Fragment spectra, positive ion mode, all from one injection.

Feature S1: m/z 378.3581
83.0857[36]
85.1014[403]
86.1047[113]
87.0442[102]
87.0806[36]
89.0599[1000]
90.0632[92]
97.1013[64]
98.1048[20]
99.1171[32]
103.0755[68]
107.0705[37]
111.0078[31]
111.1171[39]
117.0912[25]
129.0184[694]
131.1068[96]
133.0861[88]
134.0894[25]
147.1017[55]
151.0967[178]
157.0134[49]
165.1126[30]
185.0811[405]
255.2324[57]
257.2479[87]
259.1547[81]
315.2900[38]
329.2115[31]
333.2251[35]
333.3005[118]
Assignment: [M+NH4]+ of C21H44O4; a weak lead is 2-[2-(2-pentadecoxyethoxy)ethoxy]ethanol, CCCCCCCCCCCCCCCOCCOCCOCCO or something close to it. Confidence 0.51. RT = 11.2 min.
Annotated peaks: 85.1014 = C6H13+ | 87.0442 = C4H7O2+ | 97.1013 = C7H13+ | 103.0755 = C5H11O2+ | 131.1068 = C7H15O2+ | 147.1017 = C7H15O3+ | 151.0967 = C6H15O4+ | 333.3005 = C19H41O4+ loss of C2H7N
Chance of each structure for C21H44O4 [M+NH4]+: 2-[2-(2-pentadecoxyethoxy)ethoxy]ethanol, CCCCCCCCCCCCCCCOCCOCCOCCO, p=0.28 | something else, p=0.72

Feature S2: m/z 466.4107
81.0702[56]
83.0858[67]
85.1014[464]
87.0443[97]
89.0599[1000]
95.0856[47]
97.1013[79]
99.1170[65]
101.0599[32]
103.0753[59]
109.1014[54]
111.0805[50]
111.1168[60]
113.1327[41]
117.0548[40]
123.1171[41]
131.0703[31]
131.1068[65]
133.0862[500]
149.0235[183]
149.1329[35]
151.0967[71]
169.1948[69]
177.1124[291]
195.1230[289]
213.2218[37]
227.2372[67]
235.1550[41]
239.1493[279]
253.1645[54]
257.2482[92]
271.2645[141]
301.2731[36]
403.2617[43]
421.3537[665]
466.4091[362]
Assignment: [M+NH4]+ of C25H52O6; a weak lead is CCCCCCCCCCCCCCCOCCOCCOCCOCCOCCO or something close to it. Likely class: Organooxygen compounds. Confidence 0.52. RT = 11.2 min.
Annotated peaks: 81.0702 = C6H9+ | 83.0858 = C6H11+ | 85.1014 = C6H13+ | 87.0443 = C4H7O2+ | 95.0856 = C7H11+ | 97.1013 = C7H13+ | 99.1170 = C7H15+ | 103.0753 = C5H11O2+ | 109.1014 = C8H13+ | 111.0805 = C7H11O+ | 111.1168 = C8H15+ | 113.1327 = C8H17+ | 117.0548 = C5H9O3+ | 123.1171 = C9H15+ | 131.1068 = C7H15O2+ | 151.0967 = C6H15O4+ | 169.1948 = C12H25+ | 195.1230 = C8H19O5+ | 227.2372 = C15H31O+ | 235.1550 = C11H23O5+ | 239.1493 = C10H23O6+ | 253.1645 = C11H25O6+ | 421.3537 = C23H49O6+ loss of C2H7N | 466.4091 = C25H56NO6+ precursor
Chance of each structure for C25H52O6 [M+NH4]+: CCCCCCCCCCCCCCCOCCOCCOCCOCCOCCO, p=0.44 | something else, p=0.56

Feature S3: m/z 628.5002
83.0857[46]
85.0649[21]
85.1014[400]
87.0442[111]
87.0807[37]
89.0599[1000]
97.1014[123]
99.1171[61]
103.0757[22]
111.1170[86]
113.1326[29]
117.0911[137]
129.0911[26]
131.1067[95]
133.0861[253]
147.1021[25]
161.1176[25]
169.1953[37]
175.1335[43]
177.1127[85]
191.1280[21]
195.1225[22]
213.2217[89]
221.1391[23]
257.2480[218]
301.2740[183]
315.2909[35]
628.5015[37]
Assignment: [M+NH4]+ of C32H66O10; a weak lead is CCCCCCCCCCCCCCOCCOCCOCCOCCOCCOCCOCCOCCOCCO or something close to it. Confidence 0.52. RT = 11.2 min.
Annotated peaks: 83.0857 = C6H11+ | 85.1014 = C6H13+ | 87.0442 = C4H7O2+ | 89.0599 = C4H9O2+ | 97.1014 = C7H13+ | 99.1171 = C7H15+ | 111.1170 = C8H15+ | 117.0911 = C6H13O2+ | 131.1067 = C7H15O2+ | 133.0861 = C6H13O3+ | 175.1335 = C9H19O3+ | 177.1127 = C8H17O4+ | 213.2217 = C14H29O+ | 257.2480 = C16H33O2+ | 301.2740 = C18H37O3+ | 628.5015 = C32H70NO10+ precursor

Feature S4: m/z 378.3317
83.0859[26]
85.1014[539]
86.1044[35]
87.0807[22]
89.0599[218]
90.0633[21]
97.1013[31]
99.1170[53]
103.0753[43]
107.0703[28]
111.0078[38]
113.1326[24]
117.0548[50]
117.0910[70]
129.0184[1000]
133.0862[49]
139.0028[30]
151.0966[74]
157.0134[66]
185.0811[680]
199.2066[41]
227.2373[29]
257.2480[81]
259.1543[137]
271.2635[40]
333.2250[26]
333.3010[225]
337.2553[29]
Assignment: Fragments with one fitting formula: 157.0134 C6H5O5+, 151.0966 C6H15O4+, 129.0184 C5H5O4+, 117.0910 C6H13O2+, 117.0548 C5H9O3+, 99.1170 C7H15+, 89.0599 C4H9O2+, 85.1014 C6H13+. Formula: undetermined. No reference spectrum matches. RT = 11.2 min

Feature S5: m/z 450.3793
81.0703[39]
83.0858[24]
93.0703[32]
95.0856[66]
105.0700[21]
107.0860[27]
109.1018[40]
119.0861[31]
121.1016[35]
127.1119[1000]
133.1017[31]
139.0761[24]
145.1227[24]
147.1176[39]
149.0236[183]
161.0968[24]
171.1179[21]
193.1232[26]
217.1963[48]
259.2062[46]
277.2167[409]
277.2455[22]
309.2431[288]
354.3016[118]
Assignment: Tentative composition C24H52NO6+. Confidence 0.56. RT = 11.2 min.
Annotated peaks: 95.0856 = C7H11+ | 127.1119 = C8H15O+ | 217.1963 = C16H25+ | 354.3016 = C21H40NO3+ loss of C3H12O3

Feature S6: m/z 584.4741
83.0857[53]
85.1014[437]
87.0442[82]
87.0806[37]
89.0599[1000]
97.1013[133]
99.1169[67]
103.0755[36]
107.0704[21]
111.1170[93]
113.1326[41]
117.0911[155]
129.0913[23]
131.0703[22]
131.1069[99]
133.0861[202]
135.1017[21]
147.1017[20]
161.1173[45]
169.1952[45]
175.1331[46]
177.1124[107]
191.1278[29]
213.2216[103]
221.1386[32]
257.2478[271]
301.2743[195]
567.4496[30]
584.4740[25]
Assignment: [M+NH4]+ of C30H62O9; a weak lead is CCCCCCCCOCCOCCOCCOCCOCCOCCOCCOCCOCCCCCC or something close to it. Likely class: Organooxygen compounds. Confidence 0.52. RT = 11.2 min.
Annotated peaks: 83.0857 = C6H11+ | 85.1014 = C6H13+ | 87.0442 = C4H7O2+ | 89.0599 = C4H9O2+ | 97.1013 = C7H13+ | 99.1169 = C7H15+ | 111.1170 = C8H15+ | 113.1326 = C8H17+ | 117.0911 = C6H13O2+ | 131.1069 = C7H15O2+ | 133.0861 = C6H13O3+ | 161.1173 = C8H17O3+ | 169.1952 = C12H25+ | 175.1331 = C9H19O3+ | 177.1124 = C8H17O4+ | 213.2216 = C14H29O+ | 257.2478 = C16H33O2+ | 301.2743 = C18H37O3+ | 584.4740 = C30H66NO9+ precursor

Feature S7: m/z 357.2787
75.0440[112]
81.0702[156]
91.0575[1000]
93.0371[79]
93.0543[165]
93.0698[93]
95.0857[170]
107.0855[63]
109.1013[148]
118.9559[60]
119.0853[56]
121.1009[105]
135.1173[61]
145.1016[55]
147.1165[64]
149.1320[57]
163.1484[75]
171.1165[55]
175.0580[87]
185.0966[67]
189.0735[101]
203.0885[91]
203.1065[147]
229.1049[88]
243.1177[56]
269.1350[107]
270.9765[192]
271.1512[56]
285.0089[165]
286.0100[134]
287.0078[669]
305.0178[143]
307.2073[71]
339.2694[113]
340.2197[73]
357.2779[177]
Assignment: The ion is C24H37O2+. This scan alone may not settle the call. RT = 11.3 min

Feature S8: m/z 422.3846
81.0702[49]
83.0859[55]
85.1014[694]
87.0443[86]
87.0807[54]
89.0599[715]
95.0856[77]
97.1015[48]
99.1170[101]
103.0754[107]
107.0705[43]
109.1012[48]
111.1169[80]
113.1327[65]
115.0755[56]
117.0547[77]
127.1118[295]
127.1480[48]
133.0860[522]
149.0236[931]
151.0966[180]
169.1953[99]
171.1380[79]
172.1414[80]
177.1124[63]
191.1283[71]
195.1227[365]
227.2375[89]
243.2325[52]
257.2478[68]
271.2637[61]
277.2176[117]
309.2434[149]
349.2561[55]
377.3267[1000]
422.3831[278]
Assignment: [M+NH4]+ of C23H48O5; a weak lead is 2-[2-[2-(2-pentadecoxyethoxy)ethoxy]ethoxy]ethanol, CCCCCCCCCCCCCCCOCCOCCOCCOCCO or something close to it. Likely class: Organooxygen compounds. Confidence 0.51. RT = 11.2 min.
Annotated peaks: 81.0702 = C6H9+ | 83.0859 = C6H11+ | 85.1014 = C6H13+ | 87.0443 = C4H7O2+ | 87.0807 = C5H11O+ | 95.0856 = C7H11+ | 97.1015 = C7H13+ | 99.1170 = C7H15+ | 103.0754 = C5H11O2+ | 107.0705 = C4H11O3+ | 109.1012 = C8H13+ | 111.1169 = C8H15+ | 113.1327 = C8H17+ | 115.0755 = C6H11O2+ | 117.0547 = C5H9O3+ | 127.1118 = C8H15O+ | 127.1480 = C9H19+ | 151.0966 = C6H15O4+ | 169.1953 = C12H25+ | 171.1380 = C10H19O2+ | 191.1283 = C9H19O4+ | 195.1227 = C8H19O5+ | 227.2375 = C15H31O+ | 377.3267 = C21H45O5+ loss of C2H7N | 422.3831 = C23H52NO5+ precursor
Chance of each structure for C23H48O5 [M+NH4]+: 2-[2-[2-(2-pentadecoxyethoxy)ethoxy]ethoxy]ethanol, CCCCCCCCCCCCCCCOCCOCCOCCOCCO, p=0.07 | CCCCCCCCCCCCOCCOCCOCCOCCOC(C)C, p=0.05 | something else, p=0.88

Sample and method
Source given for the study: environmental samples
Acquired on: Q Exactive
Study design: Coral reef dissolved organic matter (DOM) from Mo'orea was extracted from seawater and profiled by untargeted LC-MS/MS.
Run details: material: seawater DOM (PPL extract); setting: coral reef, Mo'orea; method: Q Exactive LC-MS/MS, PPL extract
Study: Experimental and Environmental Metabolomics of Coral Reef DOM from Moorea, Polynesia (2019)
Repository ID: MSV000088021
